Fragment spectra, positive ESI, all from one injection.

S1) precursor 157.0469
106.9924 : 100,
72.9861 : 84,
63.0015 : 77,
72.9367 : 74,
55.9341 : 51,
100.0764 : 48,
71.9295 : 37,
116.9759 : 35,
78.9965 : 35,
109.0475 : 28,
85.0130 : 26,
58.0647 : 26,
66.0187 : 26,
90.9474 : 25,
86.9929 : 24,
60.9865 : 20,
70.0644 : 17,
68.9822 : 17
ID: Not annotated. Eluted at 3.5 min.

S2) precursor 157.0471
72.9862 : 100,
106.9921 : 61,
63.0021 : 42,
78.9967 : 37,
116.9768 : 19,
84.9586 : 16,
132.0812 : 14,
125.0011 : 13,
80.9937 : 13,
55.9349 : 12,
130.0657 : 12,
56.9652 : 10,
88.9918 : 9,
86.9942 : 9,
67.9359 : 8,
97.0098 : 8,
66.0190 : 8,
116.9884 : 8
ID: No confident match or formula. Eluted at 2.8 min.

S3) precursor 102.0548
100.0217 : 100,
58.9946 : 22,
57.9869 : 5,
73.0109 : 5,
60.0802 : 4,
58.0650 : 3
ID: Best ion formula, uncertain: C4H8NO2+. A better scan would help confirm this. Some main peaks are unassigned, so the spectrum may be mixed. Eluted at 2.3 min.

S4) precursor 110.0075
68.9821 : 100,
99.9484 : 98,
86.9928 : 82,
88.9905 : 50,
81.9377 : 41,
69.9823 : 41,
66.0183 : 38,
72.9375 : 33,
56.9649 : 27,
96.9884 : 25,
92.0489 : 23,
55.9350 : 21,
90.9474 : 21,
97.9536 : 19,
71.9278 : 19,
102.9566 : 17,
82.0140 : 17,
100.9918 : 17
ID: Precursor loses CO to 82.0140, CO2 to 66.0183. Eluted at 3.3 min.

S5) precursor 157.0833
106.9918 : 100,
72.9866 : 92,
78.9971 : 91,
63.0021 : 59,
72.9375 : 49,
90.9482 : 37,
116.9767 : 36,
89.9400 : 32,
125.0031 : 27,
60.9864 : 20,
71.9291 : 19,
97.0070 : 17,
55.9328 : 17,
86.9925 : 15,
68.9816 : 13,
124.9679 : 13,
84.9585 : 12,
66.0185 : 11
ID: Best ion formula, uncertain: C6H14NaO3+. This spectrum alone may not be enough to confirm it. Some main peaks are unassigned, so the spectrum may be mixed. Eluted at 4.2 min.

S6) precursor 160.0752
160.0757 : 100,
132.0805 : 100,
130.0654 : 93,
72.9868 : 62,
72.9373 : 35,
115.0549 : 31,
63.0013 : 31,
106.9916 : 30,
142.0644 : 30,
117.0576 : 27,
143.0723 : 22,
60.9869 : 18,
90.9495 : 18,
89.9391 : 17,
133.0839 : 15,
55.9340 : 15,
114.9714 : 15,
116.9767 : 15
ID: Ion formula C10H10NO+; adduct and structure open. A better scan would help confirm this. Eluted at 3.7 min.

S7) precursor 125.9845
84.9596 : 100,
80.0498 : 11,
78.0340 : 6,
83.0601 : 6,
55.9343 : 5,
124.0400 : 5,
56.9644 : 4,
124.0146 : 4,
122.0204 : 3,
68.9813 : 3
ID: Unknown. Eluted at 3.3 min.

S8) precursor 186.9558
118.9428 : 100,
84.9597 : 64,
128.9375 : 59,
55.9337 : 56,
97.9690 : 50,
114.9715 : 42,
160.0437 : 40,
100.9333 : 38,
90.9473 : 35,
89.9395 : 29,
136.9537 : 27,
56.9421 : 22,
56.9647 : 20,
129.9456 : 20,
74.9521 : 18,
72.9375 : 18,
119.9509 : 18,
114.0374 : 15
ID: Reads as inorganic or metal-containing ion. (p = 0.65). Eluted at 3.1 min.

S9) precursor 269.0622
134.0271 : 100 <C4H8NO2S+ (C4H9NO2S lost)>,
88.0394 : 22 <C3H6NO2+ (C5H11NO2S2 lost)>,
136.0428 : 20 <C4H10NO2S+ (C4H7NO2S lost)>,
88.0215 : 15 <C3H6NS+ (C5H11NO4S lost)>,
168.0152 : 7 <C4H10NO2S2+ (C4H7NO2 lost)>,
135.0303 : 5,
102.0553 : 5 <C4H8NO2+ (C4H9NO2S2 lost)>,
90.0373 : 4 <C3H8NS+ (C5H9NO4S lost)>,
73.0283 : 3,
136.0233 : 3,
122.0095 : 3
ID: Tentatively CNC(CSSCC(NC)C(=O)O)C(=O)O (C8H16N2O4S2, [M+H]+). (p = 0.64). Eluted at 2.4 min.
Chance of each structure for C8H16N2O4S2 [M+H]+: CNC(CSSCC(NC)C(=O)O)C(=O)O: 64% | other: 36%

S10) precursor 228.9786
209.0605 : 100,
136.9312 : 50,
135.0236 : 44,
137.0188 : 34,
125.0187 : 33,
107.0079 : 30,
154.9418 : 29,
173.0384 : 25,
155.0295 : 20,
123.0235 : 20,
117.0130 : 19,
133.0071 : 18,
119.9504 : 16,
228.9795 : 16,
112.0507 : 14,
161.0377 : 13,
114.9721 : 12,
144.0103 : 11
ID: No confident match or formula. Eluted at 2.4 min.

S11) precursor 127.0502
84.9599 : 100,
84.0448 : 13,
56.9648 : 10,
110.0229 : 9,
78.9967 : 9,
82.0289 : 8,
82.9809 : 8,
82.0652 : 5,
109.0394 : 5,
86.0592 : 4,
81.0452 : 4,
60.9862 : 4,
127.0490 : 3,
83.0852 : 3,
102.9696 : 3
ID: Ion C5H7N2O2+, likely [M+H]+ of C5H6N2O2; structure open. Some main peaks are unassigned, so the spectrum may be mixed. Eluted at 3.6 min.

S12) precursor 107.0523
61.0105 : 100 <C2H5S+ (C2H6O lost)>,
79.0208 : 27 <C2H7OS+ (C2H4 lost)>,
107.0524 : 22 <C4H11OS+ (precursor)>,
56.9648 : 13,
68.9814 : 12,
84.9599 : 11,
82.9809 : 7,
105.0445 : 7,
99.9484 : 7,
90.9476 : 6,
62.0134 : 6,
86.9927 : 6,
81.0171 : 4,
86.9745 : 4,
71.9401 : 3,
92.0500 : 3
ID: Ion C4H11OS+, likely [M+H]+ of C4H10OS; structure open. (p = 0.85). Eluted at 4.3 min.
Chance of each structure for C4H10OS [M+H]+: Diethyl sulfoxide, CCS(=O)CC: 16% | other: 84%

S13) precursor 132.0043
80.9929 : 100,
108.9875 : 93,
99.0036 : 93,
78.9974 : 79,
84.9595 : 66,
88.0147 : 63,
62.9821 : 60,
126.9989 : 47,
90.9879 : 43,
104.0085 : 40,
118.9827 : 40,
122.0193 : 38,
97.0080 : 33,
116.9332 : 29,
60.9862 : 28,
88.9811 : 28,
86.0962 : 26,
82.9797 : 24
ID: Precursor loses CO2 to 88.0147. Eluted at 4.2 min.

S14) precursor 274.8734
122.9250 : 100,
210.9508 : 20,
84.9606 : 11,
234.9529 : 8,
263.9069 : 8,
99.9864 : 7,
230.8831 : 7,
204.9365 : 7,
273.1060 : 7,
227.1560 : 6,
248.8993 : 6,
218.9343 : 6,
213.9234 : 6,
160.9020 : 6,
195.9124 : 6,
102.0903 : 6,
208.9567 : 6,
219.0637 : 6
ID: Reads as inorganic or metal-containing ion. (p = 0.65). Eluted at 2.2 min.

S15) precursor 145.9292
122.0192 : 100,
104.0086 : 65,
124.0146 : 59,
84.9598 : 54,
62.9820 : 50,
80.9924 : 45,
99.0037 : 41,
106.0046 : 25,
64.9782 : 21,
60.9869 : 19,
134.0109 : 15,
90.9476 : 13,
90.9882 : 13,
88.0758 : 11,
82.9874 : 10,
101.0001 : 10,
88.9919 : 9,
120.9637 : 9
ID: No confident match or formula. Eluted at 3.2 min.

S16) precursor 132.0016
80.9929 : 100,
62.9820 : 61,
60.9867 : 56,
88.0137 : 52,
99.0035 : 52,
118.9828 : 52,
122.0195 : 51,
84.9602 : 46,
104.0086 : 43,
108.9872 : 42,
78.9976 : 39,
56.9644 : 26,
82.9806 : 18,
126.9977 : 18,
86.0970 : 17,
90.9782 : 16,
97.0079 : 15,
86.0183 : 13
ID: Reads as metal adduct ion. (p = 0.74). Eluted at 3.3 min.

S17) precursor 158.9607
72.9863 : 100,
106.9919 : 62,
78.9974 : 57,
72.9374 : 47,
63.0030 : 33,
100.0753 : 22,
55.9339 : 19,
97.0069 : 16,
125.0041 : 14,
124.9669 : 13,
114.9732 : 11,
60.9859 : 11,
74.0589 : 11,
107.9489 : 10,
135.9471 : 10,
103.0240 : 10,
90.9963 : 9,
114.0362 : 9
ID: Reads as inorganic or metal-containing ion. (p = 0.80). Eluted at 3.1 min.

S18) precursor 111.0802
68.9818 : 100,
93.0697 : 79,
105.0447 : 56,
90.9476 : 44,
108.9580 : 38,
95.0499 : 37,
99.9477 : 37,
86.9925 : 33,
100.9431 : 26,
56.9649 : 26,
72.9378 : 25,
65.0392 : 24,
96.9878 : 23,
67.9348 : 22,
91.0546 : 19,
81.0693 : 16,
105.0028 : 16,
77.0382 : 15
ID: Best ion formula, uncertain: C7H11O+. Some main peaks are unassigned, so the spectrum may be mixed. Eluted at 4.0 min.

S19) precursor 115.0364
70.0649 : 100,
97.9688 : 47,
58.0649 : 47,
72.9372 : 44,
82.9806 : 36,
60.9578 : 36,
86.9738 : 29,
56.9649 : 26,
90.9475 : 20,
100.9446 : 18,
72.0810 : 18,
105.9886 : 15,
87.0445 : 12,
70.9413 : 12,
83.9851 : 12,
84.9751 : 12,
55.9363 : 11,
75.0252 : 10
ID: No confident match or formula. Eluted at 2.5 min.

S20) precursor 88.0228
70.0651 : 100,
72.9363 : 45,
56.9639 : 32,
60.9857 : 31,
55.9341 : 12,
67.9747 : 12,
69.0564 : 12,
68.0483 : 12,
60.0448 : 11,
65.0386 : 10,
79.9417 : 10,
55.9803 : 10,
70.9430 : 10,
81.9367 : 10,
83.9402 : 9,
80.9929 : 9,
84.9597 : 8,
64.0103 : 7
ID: No confident match or formula. Eluted at 3.8 min.

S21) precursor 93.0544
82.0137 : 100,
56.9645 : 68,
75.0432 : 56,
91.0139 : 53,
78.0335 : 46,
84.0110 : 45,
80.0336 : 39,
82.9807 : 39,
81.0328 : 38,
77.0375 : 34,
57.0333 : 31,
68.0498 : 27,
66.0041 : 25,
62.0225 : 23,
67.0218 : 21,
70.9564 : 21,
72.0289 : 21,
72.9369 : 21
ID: Ion C3H9O3+, likely [M+H]+ of C3H8O3; structure open. Some main peaks are unassigned, so the spectrum may be mixed. Eluted at 2.5 min.

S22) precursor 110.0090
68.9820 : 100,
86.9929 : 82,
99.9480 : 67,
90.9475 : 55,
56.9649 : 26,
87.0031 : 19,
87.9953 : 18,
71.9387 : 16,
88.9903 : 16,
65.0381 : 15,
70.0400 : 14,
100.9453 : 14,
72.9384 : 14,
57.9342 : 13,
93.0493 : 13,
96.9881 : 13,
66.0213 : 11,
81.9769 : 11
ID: Precursor loses C2H4 to 81.9769. Eluted at 3.3 min.

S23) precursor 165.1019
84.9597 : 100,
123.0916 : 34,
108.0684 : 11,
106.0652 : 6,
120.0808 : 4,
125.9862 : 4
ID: Ion formula C9H13N2O+; adduct and structure open. This ion alone may not settle the call. Some main peaks are unassigned, so the spectrum may be mixed. Eluted at 4.3 min.

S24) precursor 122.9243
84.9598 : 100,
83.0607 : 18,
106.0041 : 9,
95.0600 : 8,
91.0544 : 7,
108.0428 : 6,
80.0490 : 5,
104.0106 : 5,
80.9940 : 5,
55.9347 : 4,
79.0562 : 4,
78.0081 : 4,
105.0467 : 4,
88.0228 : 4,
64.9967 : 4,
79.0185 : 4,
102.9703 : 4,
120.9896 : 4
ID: No annotation. Eluted at 2.2 min.

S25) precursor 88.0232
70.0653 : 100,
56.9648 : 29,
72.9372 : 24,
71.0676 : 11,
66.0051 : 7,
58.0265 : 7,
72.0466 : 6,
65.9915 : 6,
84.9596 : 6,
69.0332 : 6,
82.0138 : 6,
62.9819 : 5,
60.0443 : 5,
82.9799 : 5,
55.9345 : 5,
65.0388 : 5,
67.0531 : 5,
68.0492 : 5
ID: Unknown. Eluted at 2.9 min.

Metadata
Organism: Pseudomonas aeruginosa
Instrument: maXis
Preparation in this study: Cultures grown in DMBgly, KsB, MM9 or R4 media; extracts analysed by LC-MS/MS on a maXis qTOF.
Strain: TUEPA
Medium: DMBgly
Title: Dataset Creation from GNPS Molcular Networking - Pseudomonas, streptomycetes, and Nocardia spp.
